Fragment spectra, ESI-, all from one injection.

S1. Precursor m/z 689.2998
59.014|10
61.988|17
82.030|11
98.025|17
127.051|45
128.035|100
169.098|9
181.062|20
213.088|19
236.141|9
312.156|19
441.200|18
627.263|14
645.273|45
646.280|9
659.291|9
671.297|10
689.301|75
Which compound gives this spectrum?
Small ions: 169.098 C8H13N2O2-, 128.035 C5H6NO3-, 127.051 C5H7N2O2-, 98.025 C4H4NO2-, 82.030 C4H4NO-, 59.014 C2H3O2-. Formula: undetermined. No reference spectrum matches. Collision energy 27.5.

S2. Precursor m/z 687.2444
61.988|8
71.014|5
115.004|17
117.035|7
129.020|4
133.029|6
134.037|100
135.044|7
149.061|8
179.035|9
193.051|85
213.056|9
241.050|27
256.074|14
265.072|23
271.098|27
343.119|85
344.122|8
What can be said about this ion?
Assigned ions: 343.119 C19H19O6-, 271.098 C16H15O4-, 265.072 C13H13O6-, 241.050 C14H9O4-, 193.051 C10H9O4-, 115.004 C4H3O4-. Ion formula probably C38H39O12-. Confidence 0.58. Collision energy 27.5.

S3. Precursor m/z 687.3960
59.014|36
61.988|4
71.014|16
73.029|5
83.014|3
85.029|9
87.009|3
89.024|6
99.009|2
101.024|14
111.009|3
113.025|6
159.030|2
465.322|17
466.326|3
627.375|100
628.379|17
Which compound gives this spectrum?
Losses from the precursor: C2H4O2 to 627.375. Peaks explained: 627.375 C33H55O11-, 465.322 C27H45O6-, 59.014 C2H3O2-. Ion formula probably C35H59O13-. Confidence 0.87. Collision energy 27.5.

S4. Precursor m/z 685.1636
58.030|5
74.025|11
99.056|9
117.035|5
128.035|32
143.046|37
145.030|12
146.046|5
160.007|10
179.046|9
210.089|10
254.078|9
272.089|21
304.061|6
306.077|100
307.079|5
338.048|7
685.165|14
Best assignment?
Small ions: 143.046 C5H7N2O3-, 128.035 C5H6NO3-, 99.056 C4H7N2O-, 74.025 C2H4NO2-. Formula: undetermined. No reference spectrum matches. Collision energy 27.5.

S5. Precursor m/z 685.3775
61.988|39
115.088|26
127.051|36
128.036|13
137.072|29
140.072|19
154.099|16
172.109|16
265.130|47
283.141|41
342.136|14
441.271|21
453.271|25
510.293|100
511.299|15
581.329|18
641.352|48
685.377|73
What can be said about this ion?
Small ions: 172.109 C7H14N3O2-, 154.099 C7H12N3O-, 140.072 C7H10NO2-, 137.072 C7H9N2O-, 128.036 C5H6NO3-, 127.051 C5H7N2O2-, 115.088 C5H11N2O-. Formula candidates: C31H53N6O11- (score 0.14, explains 100%). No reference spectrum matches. Collision energy 27.5.

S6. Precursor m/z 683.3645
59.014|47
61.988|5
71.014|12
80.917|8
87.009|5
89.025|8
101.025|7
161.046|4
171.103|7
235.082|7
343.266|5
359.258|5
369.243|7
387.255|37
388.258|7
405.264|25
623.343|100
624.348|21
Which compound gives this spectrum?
Losses from the precursor: C2H4O2 to 623.343. Small ions: 171.103 C9H15O3-, 101.025 C4H5O3-, 89.025 C3H5O3-, 87.009 C3H3O3-, 71.014 C3H3O2-, 59.014 C2H3O2-. Formula: undetermined. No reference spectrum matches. Collision energy 27.5.

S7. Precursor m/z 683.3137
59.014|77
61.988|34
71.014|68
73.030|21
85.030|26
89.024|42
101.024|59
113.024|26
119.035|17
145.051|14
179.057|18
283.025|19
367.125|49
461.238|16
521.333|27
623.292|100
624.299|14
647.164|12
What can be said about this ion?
Losses from the precursor: C2H4O2 to 623.292. Small ions: 119.035 C4H7O4-, 113.024 C5H5O3-, 101.024 C4H5O3-, 89.024 C3H5O3-, 85.030 C4H5O2-, 73.030 C3H5O2-, 71.014 C3H3O2-, 59.014 C2H3O2-. Often a marker: 113.024 (hexuronic acid or hexose fragment), 89.024 (lactate); isomers are possible. Formula: undetermined. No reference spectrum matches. Collision energy 27.5.

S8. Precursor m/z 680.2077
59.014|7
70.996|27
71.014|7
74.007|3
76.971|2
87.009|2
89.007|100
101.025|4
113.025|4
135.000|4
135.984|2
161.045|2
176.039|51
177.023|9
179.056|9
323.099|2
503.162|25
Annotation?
Small ions: 71.014 C3H3O2-, 59.014 C2H3O2-. Formula candidates: C24H42NO19S- (score 0.16, explains 93%). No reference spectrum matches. Collision energy 27.5.

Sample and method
Species named by the depositors: Allium macrostemon
Mass spectrometer: Q Exactive
Project: Reference metabolome of Allium macrostemon, several tissues, redundant spectra removed
